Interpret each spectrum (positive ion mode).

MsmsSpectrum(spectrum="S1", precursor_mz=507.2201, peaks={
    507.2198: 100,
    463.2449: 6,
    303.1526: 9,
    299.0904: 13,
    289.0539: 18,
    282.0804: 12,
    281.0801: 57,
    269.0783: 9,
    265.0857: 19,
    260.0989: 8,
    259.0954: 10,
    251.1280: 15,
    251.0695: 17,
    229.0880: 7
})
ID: Ion formula probably C24H36NaO10+. Another ion of the same compound would help confirm this. RT 3.7 min.

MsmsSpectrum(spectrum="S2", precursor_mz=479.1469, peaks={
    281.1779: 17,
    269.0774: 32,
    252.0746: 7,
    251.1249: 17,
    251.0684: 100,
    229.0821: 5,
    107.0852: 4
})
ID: Ion formula C28H24NaO6+; adduct and structure open. A better scan would help confirm this. Confidence 0.97. RT 3.7 min.
Fragment ions: 107.0852: C8H11+; 251.0684: C14H12NaO3+; 269.0774: C14H14NaO4+

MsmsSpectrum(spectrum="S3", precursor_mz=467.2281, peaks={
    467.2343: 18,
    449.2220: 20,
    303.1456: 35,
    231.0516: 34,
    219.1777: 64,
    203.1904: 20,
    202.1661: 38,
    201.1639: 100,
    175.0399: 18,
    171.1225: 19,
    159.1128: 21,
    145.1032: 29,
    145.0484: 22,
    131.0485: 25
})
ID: Ion formula probably C24H35O9+. A better scan would help confirm this. RT 3.7 min.

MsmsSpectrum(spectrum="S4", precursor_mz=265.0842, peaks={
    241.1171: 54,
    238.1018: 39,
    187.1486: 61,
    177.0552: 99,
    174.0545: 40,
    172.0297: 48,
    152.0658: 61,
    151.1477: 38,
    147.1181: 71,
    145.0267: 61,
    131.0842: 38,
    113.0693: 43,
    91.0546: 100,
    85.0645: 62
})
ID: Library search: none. Formula: undetermined. By mass alone: 91.0546 C7H7+, 85.0645 C5H9O+. Commonly read as 91.0546 (benzyl or tropylium), though other structures fit. RT 3.8 min.

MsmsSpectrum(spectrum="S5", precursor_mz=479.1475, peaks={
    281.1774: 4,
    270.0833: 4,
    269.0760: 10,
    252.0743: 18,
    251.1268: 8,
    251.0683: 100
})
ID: Ion formula probably C28H24NaO6+. A better scan would help confirm this. Confidence 0.81. RT 3.8 min.
Fragment ions: 251.0683: C14H12NaO3+

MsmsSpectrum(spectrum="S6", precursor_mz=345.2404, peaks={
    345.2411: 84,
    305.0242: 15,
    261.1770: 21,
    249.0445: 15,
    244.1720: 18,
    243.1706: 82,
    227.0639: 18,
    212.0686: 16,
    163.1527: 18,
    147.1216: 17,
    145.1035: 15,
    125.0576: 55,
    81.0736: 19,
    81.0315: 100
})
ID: Ion formula probably C20H34NaO3+. RT 3.8 min.

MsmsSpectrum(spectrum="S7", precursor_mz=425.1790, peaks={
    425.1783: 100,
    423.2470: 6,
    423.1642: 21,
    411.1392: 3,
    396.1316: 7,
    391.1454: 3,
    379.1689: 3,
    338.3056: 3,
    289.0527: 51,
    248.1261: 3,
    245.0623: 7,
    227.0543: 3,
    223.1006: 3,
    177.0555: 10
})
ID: Ion formula probably C19H30NaO9+. Confidence 0.59. RT 3.8 min.
Structure candidates for C19H30O9 [M+Na]+, most likely first: 5% C=CC(C)(CCC=C(C)C)OC1OC(COC(=O)CC(=O)O)C(O)C(O)C1O; 5% CC(C)=CCCC(C)=CCOC1OC(COC(=O)CC(=O)O)C(O)C(O)C1O; 90% something else
Fragment ions: 177.0555: C10H9O3+; 227.0543: C10H11O6+; 245.0623: C8H14NaO7+; 289.0527: C9H14NaO9+; 425.1783: C19H30NaO9+ precursor

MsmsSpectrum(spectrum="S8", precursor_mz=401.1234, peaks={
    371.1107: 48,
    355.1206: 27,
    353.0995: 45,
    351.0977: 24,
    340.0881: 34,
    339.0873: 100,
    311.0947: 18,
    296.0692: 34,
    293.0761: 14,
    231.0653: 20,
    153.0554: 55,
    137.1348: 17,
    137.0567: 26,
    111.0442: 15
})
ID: Ion formula C21H21O8+; adduct and structure open. RT 3.8 min.

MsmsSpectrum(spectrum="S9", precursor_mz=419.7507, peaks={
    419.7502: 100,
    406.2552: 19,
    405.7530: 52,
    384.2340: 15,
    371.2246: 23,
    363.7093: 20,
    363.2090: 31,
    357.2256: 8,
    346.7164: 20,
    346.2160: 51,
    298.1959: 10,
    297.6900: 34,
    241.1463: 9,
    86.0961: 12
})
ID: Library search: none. Formula: undetermined. By mass alone: 86.0961 C5H12N+. Commonly read as 86.0961 (leucine or isoleucine immonium), though other structures fit. RT 3.8 min.

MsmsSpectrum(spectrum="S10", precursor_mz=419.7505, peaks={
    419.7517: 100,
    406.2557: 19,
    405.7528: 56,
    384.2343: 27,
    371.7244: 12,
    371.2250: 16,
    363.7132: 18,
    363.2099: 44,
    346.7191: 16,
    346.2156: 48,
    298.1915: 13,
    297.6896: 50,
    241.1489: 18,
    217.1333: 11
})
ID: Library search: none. Formula: undetermined. RT 3.8 min.

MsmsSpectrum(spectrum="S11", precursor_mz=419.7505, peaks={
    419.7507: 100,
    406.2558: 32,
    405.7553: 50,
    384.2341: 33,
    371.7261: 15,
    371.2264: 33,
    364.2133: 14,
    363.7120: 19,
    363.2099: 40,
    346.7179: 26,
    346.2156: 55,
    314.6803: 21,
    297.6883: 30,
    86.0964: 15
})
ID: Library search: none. Formula: undetermined. By mass alone: 86.0964 C5H12N+. Commonly read as 86.0964 (leucine or isoleucine immonium), though other structures fit. RT 3.9 min.

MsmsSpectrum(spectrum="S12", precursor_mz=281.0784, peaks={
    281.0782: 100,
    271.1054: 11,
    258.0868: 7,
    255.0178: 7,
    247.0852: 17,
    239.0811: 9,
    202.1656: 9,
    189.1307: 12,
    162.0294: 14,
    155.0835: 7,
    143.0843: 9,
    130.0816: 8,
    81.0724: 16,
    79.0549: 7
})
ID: Ion formula probably C15H14NaO4+. A better scan would help confirm this. RT 3.9 min.

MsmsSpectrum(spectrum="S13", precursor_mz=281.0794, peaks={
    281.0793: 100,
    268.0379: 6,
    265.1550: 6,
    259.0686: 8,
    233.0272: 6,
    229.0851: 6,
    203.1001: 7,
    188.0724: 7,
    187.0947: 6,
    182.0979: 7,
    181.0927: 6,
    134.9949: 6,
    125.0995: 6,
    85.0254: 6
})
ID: Ion formula probably C15H14NaO4+. Another ion of the same compound would help confirm this. RT 3.9 min.

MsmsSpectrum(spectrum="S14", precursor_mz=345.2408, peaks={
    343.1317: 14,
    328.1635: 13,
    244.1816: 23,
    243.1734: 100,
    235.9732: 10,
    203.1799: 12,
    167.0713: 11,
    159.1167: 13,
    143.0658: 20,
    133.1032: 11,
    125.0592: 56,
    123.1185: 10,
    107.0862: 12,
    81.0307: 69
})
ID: Ion formula probably C20H34NaO3+. A better scan would help confirm this. Confidence 0.78. RT 3.9 min.
Fragment ions: 81.0307: C3H6NaO+; 107.0862: C8H11+; 125.0592: C7H9O2+; 159.1167: C12H15+; 203.1799: C15H23+; 243.1734: C17H23O+; 244.1816: C17H24O+•

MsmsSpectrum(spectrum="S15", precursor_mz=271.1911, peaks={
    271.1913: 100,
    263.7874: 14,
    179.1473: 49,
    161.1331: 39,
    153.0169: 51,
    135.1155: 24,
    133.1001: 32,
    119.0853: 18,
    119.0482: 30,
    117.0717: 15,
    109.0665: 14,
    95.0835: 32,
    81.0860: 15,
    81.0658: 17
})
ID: Ion formula C15H27O4+; adduct and structure open. A better scan would help confirm this. RT 3.9 min.

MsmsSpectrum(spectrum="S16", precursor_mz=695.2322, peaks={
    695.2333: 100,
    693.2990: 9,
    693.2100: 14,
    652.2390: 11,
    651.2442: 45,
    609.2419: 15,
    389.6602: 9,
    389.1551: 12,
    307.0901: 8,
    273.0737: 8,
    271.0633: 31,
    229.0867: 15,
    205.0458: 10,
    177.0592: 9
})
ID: Ion formula probably C34H40NaO14+. A better scan would help confirm this. RT 3.9 min.

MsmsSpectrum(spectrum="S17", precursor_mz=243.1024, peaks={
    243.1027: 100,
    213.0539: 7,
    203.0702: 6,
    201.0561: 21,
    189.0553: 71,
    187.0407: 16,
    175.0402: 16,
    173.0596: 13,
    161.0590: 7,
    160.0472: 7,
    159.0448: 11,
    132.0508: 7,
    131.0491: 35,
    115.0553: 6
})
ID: Ion formula C15H15O3+; adduct and structure open. A better scan would help confirm this. Confidence 0.98. RT 3.9 min.
Structure candidates, most likely first: 11% Auraptenol, C=C(C)C(O)Cc1c(OC)ccc2ccc(=O)oc12 as [M+H-H2O]+; 6% Meranzin, COc1ccc2ccc(=O)oc2c1CC(O)C(C)(C)O as [M+H-2H2O]+; 3% 8-(2,3-dihydroxypentyl)-7-methoxychromen-2-one, CCC(O)C(O)Cc1c(OC)ccc2ccc(=O)oc12 as [M+H-2H2O]+; 3% Micromarin F, COc1ccc2ccc(=O)oc2c1CC=C(C)CO as [M+H-H2O]+; 77% something else
Fragment ions: 131.0491: C9H7O+; 159.0448: C10H7O2+; 161.0590: C10H9O2+; 173.0596: C11H9O2+; 189.0553: C11H9O3+; 203.0702: C12H11O3+; 213.0539: C13H9O3+; 243.1027: C15H15O3+ precursor

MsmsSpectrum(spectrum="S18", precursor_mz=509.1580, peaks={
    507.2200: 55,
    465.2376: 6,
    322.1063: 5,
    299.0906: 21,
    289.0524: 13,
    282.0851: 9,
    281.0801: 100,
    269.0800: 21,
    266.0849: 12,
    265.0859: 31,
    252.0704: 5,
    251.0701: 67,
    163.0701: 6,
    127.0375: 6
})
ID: Reads as metal adduct ion. Confidence 0.57. RT 4.0 min.

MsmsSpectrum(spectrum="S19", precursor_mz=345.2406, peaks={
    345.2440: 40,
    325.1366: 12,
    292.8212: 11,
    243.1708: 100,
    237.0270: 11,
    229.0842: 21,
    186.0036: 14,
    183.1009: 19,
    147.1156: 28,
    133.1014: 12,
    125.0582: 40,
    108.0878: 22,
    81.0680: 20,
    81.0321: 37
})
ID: Ion formula probably C20H34NaO3+. RT 4.0 min.

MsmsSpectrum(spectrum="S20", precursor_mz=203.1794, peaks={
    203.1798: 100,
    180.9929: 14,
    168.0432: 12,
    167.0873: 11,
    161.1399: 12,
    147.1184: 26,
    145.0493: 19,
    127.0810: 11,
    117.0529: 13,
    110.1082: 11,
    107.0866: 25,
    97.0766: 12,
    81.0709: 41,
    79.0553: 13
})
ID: Ion formula C15H23+; adduct and structure open. A better scan would help confirm this. RT 4.0 min.

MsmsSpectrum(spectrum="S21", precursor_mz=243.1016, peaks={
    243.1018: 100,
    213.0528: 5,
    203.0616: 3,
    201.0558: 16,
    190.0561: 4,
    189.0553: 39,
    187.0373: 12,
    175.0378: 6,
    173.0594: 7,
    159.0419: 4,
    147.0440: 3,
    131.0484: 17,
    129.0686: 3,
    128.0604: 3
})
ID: Ion formula C15H15O3+; adduct and structure open. A better scan would help confirm this. Confidence 0.98. RT 4.0 min.
Structure candidates, most likely first: 11% Auraptenol, C=C(C)C(O)Cc1c(OC)ccc2ccc(=O)oc12 as [M+H-H2O]+; 6% Meranzin, COc1ccc2ccc(=O)oc2c1CC(O)C(C)(C)O as [M+H-2H2O]+; 3% 8-(2,3-dihydroxypentyl)-7-methoxychromen-2-one, CCC(O)C(O)Cc1c(OC)ccc2ccc(=O)oc12 as [M+H-2H2O]+; 3% Micromarin F, COc1ccc2ccc(=O)oc2c1CC=C(C)CO as [M+H-H2O]+; 77% something else
Fragment ions: 131.0484: C9H7O+; 147.0440: C9H7O2+; 173.0594: C11H9O2+; 189.0553: C11H9O3+; 243.1018: C15H15O3+ precursor

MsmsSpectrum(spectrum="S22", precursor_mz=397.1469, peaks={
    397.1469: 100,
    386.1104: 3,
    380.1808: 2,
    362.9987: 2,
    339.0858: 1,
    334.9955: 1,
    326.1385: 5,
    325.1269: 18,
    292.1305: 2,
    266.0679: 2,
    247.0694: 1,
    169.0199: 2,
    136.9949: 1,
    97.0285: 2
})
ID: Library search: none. Formula: undetermined. By mass alone: 97.0285 C5H5O2+. RT 4.0 min.

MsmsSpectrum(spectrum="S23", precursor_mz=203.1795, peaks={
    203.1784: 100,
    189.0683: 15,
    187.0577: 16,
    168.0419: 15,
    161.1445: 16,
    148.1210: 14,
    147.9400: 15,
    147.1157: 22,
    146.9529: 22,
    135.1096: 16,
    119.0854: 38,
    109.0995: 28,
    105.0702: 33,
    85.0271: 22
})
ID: Ion formula probably C15H23+. Much of the strong signal is not assigned to this ion. RT 4.0 min.

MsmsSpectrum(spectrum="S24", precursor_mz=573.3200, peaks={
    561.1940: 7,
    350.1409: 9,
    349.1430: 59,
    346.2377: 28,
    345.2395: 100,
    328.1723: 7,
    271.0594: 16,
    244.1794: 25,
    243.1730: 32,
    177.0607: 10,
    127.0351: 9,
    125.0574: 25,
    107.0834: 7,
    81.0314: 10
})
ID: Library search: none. Formula: undetermined. RT 4.0 min.

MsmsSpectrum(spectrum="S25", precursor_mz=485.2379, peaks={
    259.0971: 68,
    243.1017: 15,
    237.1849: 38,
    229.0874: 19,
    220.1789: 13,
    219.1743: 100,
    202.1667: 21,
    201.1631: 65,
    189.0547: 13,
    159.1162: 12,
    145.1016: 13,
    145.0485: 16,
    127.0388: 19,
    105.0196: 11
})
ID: Ion formula probably C24H37O10+. Confidence 0.63. RT 4.0 min.
Fragment ions: 127.0388: C6H7O3+; 145.0485: C6H9O4+; 145.1016: C11H13+; 159.1162: C12H15+; 189.0547: C11H9O3+; 201.1631: C15H21+; 219.1743: C15H23O+; 237.1849: C15H25O2+; 243.1017: C15H15O3+; 259.0971: C15H15O4+

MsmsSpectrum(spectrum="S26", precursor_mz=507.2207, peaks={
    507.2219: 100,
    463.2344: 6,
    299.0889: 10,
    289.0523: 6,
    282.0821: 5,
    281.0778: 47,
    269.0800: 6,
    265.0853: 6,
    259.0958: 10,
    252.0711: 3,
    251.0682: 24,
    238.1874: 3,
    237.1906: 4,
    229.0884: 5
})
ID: Ion formula probably C24H36NaO10+. Another ion of the same compound would help confirm this. RT 4.0 min.

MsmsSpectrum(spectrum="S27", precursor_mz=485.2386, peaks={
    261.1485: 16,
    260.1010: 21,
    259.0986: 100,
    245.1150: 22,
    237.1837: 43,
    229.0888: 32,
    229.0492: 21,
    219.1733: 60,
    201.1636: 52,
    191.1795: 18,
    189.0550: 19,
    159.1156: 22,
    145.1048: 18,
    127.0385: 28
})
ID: Ion formula probably C24H37O10+. RT 4.0 min.

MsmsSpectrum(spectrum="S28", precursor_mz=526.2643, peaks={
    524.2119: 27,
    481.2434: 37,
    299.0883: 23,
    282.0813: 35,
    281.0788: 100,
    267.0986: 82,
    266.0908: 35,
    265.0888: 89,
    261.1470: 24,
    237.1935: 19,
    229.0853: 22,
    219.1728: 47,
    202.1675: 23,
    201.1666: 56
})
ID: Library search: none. Formula: undetermined. Mass differences fit CH3NO to 481.2434. RT 4.0 min.

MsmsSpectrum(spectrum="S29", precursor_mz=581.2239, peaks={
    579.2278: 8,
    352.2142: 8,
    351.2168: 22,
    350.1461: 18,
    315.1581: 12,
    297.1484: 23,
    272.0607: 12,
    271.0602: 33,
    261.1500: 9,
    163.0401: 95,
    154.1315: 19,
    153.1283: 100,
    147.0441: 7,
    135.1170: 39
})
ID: Ion formula probably C28H37O13+. Another ion of the same compound would help confirm this. Confidence 0.81. RT 4.0 min.
Fragment ions: 135.1170: C10H15+; 147.0441: C9H7O2+; 153.1283: C10H17O+; 271.0602: C15H11O5+; 297.1484: C19H21O3+; 315.1581: C19H23O4+; 351.2168: C20H31O5+

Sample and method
Organism: Citrus sinensis
Mass spectrometer: maXis 4G
Preparation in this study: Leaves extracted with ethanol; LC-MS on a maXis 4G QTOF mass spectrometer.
Material: leaf
Extract: ethanol
Method: maXis 4G LC-MS
Dataset: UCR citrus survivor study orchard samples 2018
